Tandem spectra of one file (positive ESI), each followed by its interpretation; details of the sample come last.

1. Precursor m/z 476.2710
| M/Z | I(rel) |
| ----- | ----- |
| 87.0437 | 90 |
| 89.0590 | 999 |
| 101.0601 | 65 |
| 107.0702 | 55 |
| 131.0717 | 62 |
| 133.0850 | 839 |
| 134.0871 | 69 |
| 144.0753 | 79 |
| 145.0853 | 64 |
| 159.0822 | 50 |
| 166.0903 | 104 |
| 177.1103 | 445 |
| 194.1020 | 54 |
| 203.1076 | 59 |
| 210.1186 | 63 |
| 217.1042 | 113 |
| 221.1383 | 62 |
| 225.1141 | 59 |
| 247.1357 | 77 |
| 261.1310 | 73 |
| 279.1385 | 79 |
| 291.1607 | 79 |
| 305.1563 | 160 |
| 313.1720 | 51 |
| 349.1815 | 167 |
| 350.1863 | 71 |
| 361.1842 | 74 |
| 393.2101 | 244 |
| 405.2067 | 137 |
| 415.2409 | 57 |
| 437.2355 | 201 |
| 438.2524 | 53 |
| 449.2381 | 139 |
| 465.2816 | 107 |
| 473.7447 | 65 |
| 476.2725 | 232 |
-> Fragments with one fitting formula: 107.0702 C4H11O3+, 101.0601 C5H9O2+, 89.0590 C4H9O2+, 87.0437 C4H7O2+. Possible markers: 89.0590 (polyethylene glycol unit). Retention 3.1 min.

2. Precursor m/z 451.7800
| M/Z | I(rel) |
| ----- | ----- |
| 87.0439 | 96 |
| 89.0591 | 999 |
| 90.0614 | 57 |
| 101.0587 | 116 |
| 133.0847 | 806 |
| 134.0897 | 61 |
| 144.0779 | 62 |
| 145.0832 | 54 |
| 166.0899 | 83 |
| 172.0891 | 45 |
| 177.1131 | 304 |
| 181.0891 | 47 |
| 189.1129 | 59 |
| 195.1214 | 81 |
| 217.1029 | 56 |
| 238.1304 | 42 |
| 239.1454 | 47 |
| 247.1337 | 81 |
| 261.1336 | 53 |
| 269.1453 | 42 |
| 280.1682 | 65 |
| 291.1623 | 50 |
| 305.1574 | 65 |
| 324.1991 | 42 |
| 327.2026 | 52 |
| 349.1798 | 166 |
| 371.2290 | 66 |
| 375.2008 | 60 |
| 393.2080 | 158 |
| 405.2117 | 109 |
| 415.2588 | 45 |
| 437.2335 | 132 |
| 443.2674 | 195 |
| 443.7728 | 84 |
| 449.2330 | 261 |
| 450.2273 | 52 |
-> Fragments with one fitting formula: 89.0591 C4H9O2+, 87.0439 C4H7O2+. Possible markers: 89.0591 (polyethylene glycol unit). Retention 3.1 min.

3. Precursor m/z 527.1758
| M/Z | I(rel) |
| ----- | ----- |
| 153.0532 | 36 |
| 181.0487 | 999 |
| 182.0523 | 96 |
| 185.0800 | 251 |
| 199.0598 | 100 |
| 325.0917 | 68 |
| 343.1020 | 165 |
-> Tentatively COc1cc(C(=O)OCC2OC(Oc3cc(OC)c(OC)c(OC)c3)C(O)C(O)C2O)cc(OC)c1O or a related isomer (C24H30O13, [M+H]+). Likely class: Tannins. Retention 3.1 min.
Candidates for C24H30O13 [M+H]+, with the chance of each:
- COc1cc(C(=O)OCC2OC(Oc3cc(OC)c(OC)c(OC)c3)C(O)C(O)C2O)cc(OC)c1O 12%
- COc1cc(OC)c(OC2OC(COC(=O)c3cc(OC)c(O)c(OC)c3)C(O)C(O)C2O)c(OC)c1 (in silico) 4%
- none of these 84%
Annotated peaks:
- 343.1020 = C15H19O9+ loss of C9H12O4
- 325.0917 = C15H17O8+
- 199.0598 = C9H11O5+
- 185.0800 = C9H13O4+
- 181.0487 = C9H9O4+

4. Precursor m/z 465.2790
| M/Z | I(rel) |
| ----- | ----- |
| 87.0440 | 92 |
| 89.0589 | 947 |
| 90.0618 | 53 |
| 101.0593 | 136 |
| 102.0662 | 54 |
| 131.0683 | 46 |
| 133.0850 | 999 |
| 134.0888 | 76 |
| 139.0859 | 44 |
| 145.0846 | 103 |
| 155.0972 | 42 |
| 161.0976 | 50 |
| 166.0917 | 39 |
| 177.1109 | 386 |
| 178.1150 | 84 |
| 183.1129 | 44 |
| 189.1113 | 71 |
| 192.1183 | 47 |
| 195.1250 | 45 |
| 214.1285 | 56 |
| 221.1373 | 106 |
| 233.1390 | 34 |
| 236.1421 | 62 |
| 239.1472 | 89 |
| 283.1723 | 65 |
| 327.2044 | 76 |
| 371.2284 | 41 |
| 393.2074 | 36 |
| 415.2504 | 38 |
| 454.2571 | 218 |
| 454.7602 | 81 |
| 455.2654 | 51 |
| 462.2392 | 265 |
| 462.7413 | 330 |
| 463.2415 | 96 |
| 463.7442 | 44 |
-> Fragments with one fitting formula: 89.0589 C4H9O2+, 87.0440 C4H7O2+. Possible markers: 89.0589 (polyethylene glycol unit). Retention 3.1 min.

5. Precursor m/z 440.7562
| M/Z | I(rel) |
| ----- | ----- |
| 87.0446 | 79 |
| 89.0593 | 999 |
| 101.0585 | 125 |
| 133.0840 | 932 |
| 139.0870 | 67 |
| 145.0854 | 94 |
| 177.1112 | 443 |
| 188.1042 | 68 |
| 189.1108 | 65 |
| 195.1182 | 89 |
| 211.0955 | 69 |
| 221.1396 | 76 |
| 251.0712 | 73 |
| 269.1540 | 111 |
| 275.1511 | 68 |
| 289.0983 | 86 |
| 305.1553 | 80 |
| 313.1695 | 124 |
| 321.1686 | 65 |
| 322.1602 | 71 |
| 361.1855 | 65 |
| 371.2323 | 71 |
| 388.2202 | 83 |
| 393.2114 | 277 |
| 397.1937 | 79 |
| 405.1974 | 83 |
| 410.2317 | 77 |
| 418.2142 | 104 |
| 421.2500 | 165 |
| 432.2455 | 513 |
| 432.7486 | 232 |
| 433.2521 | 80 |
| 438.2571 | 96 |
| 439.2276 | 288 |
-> Fragments with one fitting formula: 139.0870 C7H11N2O+, 89.0593 C4H9O2+, 87.0446 C4H7O2+. Possible markers: 89.0593 (polyethylene glycol unit). Retention 3.0 min.

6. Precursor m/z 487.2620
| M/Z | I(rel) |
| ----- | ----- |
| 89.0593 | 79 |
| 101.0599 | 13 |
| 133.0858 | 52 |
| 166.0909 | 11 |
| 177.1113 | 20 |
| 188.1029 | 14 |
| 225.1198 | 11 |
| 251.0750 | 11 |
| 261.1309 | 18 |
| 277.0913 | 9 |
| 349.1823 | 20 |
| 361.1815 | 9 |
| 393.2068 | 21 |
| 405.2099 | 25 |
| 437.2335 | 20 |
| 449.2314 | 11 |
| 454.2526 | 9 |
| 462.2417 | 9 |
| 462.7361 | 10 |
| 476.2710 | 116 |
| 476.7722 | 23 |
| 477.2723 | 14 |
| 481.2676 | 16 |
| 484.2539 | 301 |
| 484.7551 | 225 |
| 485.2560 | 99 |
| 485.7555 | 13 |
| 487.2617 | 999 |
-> Fragments with one fitting formula: 133.0858 C6H13O3+, 89.0593 C4H9O2+. Possible markers: 133.0858 (polyethylene glycol unit), 89.0593 (polyethylene glycol unit). Retention 3.1 min.

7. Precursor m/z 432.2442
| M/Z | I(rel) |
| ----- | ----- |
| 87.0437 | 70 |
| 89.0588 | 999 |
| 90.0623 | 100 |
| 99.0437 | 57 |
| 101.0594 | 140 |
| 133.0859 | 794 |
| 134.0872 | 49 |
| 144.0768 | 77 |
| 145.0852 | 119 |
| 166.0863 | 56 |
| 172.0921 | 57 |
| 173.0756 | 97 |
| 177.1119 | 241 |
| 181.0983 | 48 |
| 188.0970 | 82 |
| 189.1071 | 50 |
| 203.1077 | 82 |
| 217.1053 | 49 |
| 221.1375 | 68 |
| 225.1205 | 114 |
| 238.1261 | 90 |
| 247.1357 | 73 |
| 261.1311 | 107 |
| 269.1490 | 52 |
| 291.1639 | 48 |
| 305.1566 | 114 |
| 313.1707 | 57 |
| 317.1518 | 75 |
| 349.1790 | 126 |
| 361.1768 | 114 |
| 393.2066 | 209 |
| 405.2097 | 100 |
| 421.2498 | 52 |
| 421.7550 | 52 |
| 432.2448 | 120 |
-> Fragments with one fitting formula: 133.0859 C6H13O3+, 101.0594 C5H9O2+, 99.0437 C5H7O2+, 87.0437 C4H7O2+. Possible markers: 133.0859 (polyethylene glycol unit). Retention 3.0 min.

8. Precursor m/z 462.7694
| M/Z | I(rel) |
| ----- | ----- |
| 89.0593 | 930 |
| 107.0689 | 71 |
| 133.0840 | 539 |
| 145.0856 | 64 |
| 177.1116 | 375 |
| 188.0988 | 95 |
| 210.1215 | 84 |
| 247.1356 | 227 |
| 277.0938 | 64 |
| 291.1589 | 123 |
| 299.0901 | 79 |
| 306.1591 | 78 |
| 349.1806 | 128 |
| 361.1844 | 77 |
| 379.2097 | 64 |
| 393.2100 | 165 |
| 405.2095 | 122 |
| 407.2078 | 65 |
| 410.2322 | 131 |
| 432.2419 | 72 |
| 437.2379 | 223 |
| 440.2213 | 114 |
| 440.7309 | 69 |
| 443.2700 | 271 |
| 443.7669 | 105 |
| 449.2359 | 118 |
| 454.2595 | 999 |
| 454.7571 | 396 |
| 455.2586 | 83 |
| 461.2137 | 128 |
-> Fragments with one fitting formula: 145.0856 C7H13O3+, 89.0593 C4H9O2+. Possible markers: 89.0593 (polyethylene glycol unit). Retention 3.1 min.

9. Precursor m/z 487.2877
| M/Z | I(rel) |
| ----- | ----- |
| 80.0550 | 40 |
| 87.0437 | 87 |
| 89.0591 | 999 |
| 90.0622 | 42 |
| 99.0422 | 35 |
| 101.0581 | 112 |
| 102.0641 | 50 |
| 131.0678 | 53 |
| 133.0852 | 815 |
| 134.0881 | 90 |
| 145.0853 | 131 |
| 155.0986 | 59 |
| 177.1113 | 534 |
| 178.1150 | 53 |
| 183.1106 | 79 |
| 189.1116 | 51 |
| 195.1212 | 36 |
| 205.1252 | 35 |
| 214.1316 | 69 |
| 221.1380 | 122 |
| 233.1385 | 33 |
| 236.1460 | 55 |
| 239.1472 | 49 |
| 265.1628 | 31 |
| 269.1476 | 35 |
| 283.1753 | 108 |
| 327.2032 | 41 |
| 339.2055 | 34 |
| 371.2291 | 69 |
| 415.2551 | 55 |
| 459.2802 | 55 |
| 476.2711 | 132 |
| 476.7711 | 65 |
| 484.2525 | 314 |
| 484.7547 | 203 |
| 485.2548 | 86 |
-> Fragments with one fitting formula: 89.0591 C4H9O2+, 87.0437 C4H7O2+. Possible markers: 89.0591 (polyethylene glycol unit). Retention 3.1 min.

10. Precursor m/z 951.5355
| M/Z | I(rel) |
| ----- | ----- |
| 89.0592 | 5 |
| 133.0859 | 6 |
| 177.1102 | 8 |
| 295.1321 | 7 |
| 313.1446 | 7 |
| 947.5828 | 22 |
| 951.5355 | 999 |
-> Fragments with one fitting formula: 133.0859 C6H13O3+, 89.0592 C4H9O2+. Possible markers: 133.0859 (polyethylene glycol unit), 89.0592 (polyethylene glycol unit). Retention 3.1 min.

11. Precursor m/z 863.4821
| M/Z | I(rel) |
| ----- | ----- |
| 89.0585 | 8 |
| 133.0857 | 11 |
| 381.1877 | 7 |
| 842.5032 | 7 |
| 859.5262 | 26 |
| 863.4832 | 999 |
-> Ion formula probably C37H76NaO20+. Another ion of the same compound would help confirm this. Retention 3.0 min.

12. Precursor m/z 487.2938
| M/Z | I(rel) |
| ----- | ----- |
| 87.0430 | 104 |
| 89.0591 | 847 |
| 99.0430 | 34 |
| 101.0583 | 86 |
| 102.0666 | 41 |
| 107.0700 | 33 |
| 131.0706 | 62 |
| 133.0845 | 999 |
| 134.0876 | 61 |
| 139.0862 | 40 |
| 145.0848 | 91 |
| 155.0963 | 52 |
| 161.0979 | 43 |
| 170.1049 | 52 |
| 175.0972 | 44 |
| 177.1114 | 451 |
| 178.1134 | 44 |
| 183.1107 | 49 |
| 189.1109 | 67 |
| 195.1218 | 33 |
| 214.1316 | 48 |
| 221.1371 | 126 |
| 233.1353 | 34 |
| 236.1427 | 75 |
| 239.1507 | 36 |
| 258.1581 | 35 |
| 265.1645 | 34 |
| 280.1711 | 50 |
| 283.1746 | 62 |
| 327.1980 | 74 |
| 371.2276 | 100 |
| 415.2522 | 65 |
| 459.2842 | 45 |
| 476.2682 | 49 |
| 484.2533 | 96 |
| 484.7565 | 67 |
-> Fragments with one fitting formula: 131.0706 C6H11O3+, 89.0591 C4H9O2+. Possible markers: 89.0591 (polyethylene glycol unit). Retention 3.1 min.

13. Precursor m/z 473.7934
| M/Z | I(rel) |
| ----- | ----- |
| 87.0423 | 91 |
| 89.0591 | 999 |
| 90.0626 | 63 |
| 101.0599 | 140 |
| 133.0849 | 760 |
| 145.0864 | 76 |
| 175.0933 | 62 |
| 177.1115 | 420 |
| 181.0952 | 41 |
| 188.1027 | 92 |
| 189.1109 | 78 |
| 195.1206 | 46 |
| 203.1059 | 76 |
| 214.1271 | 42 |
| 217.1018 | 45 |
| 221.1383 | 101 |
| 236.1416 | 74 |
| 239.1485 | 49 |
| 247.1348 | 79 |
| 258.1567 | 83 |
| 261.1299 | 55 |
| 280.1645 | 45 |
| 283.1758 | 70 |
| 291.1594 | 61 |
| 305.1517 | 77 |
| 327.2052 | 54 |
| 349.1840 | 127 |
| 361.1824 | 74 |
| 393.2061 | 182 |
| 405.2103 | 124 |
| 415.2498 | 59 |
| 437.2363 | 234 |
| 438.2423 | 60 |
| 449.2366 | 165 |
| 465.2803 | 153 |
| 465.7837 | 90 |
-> Fragments with one fitting formula: 101.0599 C5H9O2+, 89.0591 C4H9O2+. Possible markers: 89.0591 (polyethylene glycol unit). Retention 3.1 min.

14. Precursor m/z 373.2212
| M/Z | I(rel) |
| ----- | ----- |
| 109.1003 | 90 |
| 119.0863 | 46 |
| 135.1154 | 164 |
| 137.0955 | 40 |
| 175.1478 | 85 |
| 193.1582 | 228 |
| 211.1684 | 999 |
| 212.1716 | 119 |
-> Tentatively CC1=C(CCC(C)OC2OC(CO)C(O)C(O)C2O)C(C)(C)CC(=O)C1 or a related isomer (C19H32O7, [M+H]+). Likely class: Fatty Acyls. Retention 3.0 min.
Candidates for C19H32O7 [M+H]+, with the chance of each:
- CC1=C(CCC(C)OC2OC(CO)C(O)C(O)C2O)C(C)(C)CC(=O)C1 55%
- none of these 45%
Annotated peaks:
- 211.1684 = C13H23O2+ loss of C6H10O5
- 193.1582 = C13H21O+ loss of C6H12O6
- 175.1478 = C13H19+ loss of C6H14O7
- 119.0863 = C9H11+
- 109.1003 = C8H13+

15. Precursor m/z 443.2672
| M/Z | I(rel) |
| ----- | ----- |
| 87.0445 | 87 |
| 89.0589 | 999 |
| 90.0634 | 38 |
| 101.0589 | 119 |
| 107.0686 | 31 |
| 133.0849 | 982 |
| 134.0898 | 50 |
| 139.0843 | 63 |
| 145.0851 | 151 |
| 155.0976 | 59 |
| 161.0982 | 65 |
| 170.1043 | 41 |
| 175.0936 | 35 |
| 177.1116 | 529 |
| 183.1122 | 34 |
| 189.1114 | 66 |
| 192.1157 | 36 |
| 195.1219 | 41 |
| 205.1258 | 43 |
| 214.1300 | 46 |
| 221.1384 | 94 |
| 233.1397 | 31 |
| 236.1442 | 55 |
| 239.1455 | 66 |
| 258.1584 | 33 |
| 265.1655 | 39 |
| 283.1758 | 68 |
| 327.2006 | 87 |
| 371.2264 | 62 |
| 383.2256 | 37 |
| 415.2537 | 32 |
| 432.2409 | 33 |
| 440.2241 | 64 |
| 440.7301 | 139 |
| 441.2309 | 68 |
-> Fragments with one fitting formula: 89.0589 C4H9O2+, 87.0445 C4H7O2+. Possible markers: 89.0589 (polyethylene glycol unit). Retention 3.0 min.
